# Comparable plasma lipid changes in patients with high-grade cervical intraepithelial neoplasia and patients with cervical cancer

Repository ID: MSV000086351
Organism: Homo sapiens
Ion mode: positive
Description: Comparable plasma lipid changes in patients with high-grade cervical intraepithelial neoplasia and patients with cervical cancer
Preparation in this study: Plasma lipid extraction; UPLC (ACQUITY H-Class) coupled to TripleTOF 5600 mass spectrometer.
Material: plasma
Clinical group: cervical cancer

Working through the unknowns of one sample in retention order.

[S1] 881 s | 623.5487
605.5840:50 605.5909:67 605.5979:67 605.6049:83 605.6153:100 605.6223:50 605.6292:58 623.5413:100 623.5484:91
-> Reads as inorganic or metal-containing ion.

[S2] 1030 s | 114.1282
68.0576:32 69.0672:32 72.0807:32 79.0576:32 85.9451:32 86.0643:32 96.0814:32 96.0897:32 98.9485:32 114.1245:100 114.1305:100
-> Tentative composition C7H16N+.

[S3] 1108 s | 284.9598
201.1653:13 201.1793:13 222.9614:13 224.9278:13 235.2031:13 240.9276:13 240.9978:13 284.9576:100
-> Tentative composition C6H13Cl3O4P+.
